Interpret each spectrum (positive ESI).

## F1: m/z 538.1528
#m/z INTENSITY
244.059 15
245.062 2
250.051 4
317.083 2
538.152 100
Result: C22H29NNaO13+; most likely C22H29NO13 as [M+Na]+. No structure assigned. (p = 0.81). tR 66 s.
Peak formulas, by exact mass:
- m/z 538.152 precursor
- m/z 250.051 C15H8NO3+
- m/z 244.059 C11H11NNaO4+

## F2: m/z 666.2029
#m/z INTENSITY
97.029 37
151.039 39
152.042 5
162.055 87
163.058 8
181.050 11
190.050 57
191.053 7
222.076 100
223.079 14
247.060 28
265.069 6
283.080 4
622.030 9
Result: C30H36NO16+; most likely C30H35NO16 as [M+H]+. No structure assigned. Class: Tannins. (p = 0.82). tR 210 s.
Peak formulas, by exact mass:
- m/z 247.060 C13H11O5+
- m/z 222.076 C11H12NO4+
- m/z 190.050 C10H8NO3+
- m/z 181.050 C9H9O4+
- m/z 162.055 C9H8NO2+
- m/z 151.039 C8H7O3+
- m/z 97.029 C5H5O2+

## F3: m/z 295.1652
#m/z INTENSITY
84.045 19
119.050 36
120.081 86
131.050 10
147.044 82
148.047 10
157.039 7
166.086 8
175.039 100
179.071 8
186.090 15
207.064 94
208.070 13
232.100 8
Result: Ion formula C15H23N2O4+; adduct and structure open. tR 95 s.

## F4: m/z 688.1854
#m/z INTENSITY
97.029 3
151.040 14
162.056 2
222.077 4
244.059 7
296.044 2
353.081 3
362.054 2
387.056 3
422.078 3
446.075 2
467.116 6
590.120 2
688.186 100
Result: C30H35NNaO16+; most likely C30H35NO16 as [M+Na]+. No structure assigned. This ion alone may not settle the call. (p = 0.76). tR 212 s.
Peak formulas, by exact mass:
- m/z 467.116 C19H24NaO12+
- m/z 446.075 C11H21NNaO16+
- m/z 422.078 C11H20NO16+
- m/z 387.056 C15H15O12+
- m/z 362.054 C7H17NNaO14+
- m/z 353.081 C23H13O4+
- m/z 244.059 C11H11NNaO4+
- m/z 222.077 C11H12NO4+
- m/z 162.056 C9H8NO2+
- m/z 151.040 C8H7O3+
- m/z 97.029 C5H5O2+

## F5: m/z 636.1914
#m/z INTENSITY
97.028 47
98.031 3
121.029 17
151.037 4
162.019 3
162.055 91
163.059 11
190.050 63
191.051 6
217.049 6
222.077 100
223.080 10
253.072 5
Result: Ion formula probably C29H34NO15+. (p = 0.73). tR 208 s.
Peak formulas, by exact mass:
- m/z 253.072 C12H13O6+
- m/z 222.077 C11H12NO4+
- m/z 217.049 C12H9O4+
- m/z 190.050 C10H8NO3+
- m/z 162.055 C9H8NO2+
- m/z 121.029 C7H5O2+
- m/z 97.028 C5H5O2+

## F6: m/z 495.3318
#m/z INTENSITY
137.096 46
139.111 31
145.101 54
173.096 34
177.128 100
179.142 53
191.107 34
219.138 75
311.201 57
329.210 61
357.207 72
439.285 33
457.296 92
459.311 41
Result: Ion formula C28H47O7+; adduct and structure open. tR 249 s.

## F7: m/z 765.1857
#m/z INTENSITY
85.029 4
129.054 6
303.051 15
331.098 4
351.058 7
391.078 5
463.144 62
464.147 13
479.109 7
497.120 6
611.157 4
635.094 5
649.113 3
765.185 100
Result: [M+Na]+ of C32H38O20; probably quercetin 3-(2G-xylosylrutinoside), CC1OC(OCC2OC(Oc3c(-c4ccc(O)c(O)c4)oc4cc(O)cc(O)c4c3=O)C(OC3OCC(O)C(O)C3O)C(O)C2O)C(O)C(O)C1O or a near isomer. Class: Flavonoids. (p = 0.90). tR 218 s.
Peak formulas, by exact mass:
- m/z 765.185 precursor
- m/z 611.157 C25H32NaO16+ (C7H6O4 lost)
- m/z 351.058 C12H15O12+
- m/z 331.098 C21H15O4+
- m/z 303.051 C15H11O7+
- m/z 129.054 C6H9O3+
- m/z 85.029 C4H5O2+
Chance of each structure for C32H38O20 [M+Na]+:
- Helicianeoide B, CC1OC(Oc2c(-c3ccc(O)c(O)c3)oc3cc(O)cc(O)c3c2=O)C(OC2OC(COC3OCC(O)C(O)C3O)C(O)C(O)C2O)C(O)C1O, p=0.08
- quercetin 3-(2G-xylosylrutinoside), CC1OC(OCC2OC(Oc3c(-c4ccc(O)c(O)c4)oc4cc(O)cc(O)c4c3=O)C(OC3OCC(O)C(O)C3O)C(O)C2O)C(O)C(O)C1O, p=0.04
- CC1OC(OCC2OC(Oc3c(-c4ccc(O)c(O)c4)oc4cc(O)cc(O)c4c3=O)C(O)C(OC3OCC(O)(CO)C3O)C2O)C(O)C(O)C1O, p=0.04
- not listed, p=0.84

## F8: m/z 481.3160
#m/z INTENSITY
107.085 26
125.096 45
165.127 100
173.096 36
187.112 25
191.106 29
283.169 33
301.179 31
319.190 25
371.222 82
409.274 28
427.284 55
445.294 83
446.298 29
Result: [M+H]+ of C27H44O7; probably Ecdysterone, CC(C)(O)CCC(O)C(C)(O)C1CCC2(O)C3=CC(=O)C4CC(O)C(O)CC4(C)C3CCC12C or a near isomer. Class: Steroids and steroid derivatives. (p = 0.74). tR 234 s.
Peak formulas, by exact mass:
- m/z 445.294 C27H41O5+ (2 H2O lost)
- m/z 427.284 C27H39O4+ (3 H2O lost)
- m/z 409.274 C27H37O3+ (H8O4 lost)
- m/z 319.190 C19H27O4+ (C8H18O3 lost)
- m/z 191.106 C12H15O2+
- m/z 187.112 C13H15O+
- m/z 173.096 C12H13O+
- m/z 165.127 C11H17O+
- m/z 125.096 C8H13O+
- m/z 107.085 C8H11+
Chance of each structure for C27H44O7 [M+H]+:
- CC(C(O)C(O)CC(C)(C)O)C1CCC2(O)C3=CC(=O)C4CC(O)C(O)CC4(C)C3CCC12C, p=0.30
- Ecdysterone, CC(C)(O)CCC(O)C(C)(O)C1CCC2(O)C3=CC(=O)C4CC(O)C(O)CC4(C)C3CCC12C, p=0.30
- CC(C1CCC2(O)C3=CC(=O)C4CC(O)C(O)CC4(C)C3CCC12C)C(O)(O)CCC(C)(C)O, p=0.04
- 25S-Inokosterone, CC(CO)CCC(O)C(C)(O)C1CCC2(O)C3=CC(=O)C4CC(O)C(O)CC4(C)C3CCC12C, p=0.04
- not listed, p=0.32

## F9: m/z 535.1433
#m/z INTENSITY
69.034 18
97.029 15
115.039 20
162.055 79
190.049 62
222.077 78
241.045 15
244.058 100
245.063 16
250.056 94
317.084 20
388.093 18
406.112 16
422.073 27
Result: By mass alone: 115.039 C5H7O3+, 97.029 C5H5O2+, 69.034 C4H5O+. tR 70 s.

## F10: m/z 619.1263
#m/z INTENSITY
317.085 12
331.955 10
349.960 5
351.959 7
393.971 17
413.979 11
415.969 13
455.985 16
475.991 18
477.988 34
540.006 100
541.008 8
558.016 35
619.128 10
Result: Likely inorganic or metal-containing ion. (p = 0.80). tR 225 s.

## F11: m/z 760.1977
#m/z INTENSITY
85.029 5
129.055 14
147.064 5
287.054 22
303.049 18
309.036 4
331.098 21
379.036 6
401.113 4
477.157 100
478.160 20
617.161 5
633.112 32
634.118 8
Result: By mass alone: 129.055 C6H9O3+, 85.029 C4H5O2+. tR 223 s.

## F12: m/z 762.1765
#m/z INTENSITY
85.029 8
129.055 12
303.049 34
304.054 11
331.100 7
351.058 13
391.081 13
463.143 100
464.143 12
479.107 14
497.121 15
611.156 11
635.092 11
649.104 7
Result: By mass alone: 129.055 C6H9O3+, 85.029 C4H5O2+. tR 218 s.

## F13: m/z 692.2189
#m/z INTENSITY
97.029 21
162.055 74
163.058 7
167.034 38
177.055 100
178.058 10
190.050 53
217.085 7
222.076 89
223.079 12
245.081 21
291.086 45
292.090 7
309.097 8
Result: Ion formula probably C32H38NO16+. (p = 0.74). tR 229 s.
Peak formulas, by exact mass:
- m/z 309.097 C15H17O7+
- m/z 291.086 C15H15O6+
- m/z 245.081 C14H13O4+
- m/z 222.076 C11H12NO4+
- m/z 217.085 C13H13O3+
- m/z 190.050 C10H8NO3+
- m/z 177.055 C10H9O3+
- m/z 167.034 C8H7O4+
- m/z 162.055 C9H8NO2+
- m/z 97.029 C5H5O2+

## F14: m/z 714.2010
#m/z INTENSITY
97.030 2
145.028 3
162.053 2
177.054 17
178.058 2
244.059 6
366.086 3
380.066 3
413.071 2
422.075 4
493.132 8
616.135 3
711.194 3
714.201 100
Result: Ion formula probably C32H37NNaO16+. This ion alone may not settle the call. (p = 0.73). tR 231 s.
Peak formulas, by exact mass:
- m/z 493.132 C21H26NaO12+
- m/z 422.075 C9H21NNaO16+
- m/z 380.066 C9H18NO15+
- m/z 366.086 C22H15NaO4+•
- m/z 244.059 C11H11NNaO4+
- m/z 162.053 C7H9NNaO2+
- m/z 145.028 C9H5O2+

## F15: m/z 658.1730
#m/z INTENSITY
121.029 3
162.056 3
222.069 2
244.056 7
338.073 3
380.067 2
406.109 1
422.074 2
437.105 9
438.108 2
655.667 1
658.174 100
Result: Ion formula probably C29H33NNaO15+. This ion alone may not settle the call. (p = 0.71). tR 206 s.
Peak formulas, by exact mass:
- m/z 658.174 precursor
- m/z 422.074 C18H16NO11+
- m/z 406.109 C26H16NO4+
- m/z 380.067 C9H18NO15+
- m/z 338.073 C11H16NO11+
- m/z 162.056 C9H8NO2+
- m/z 121.029 C7H5O2+

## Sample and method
Source given for the study: food metagenome
Mass spectrometer: maXis
Material: golden quinoa pilaf
Dataset: GFOP - subsets - Qemistree
Keywords: food, global foodomics
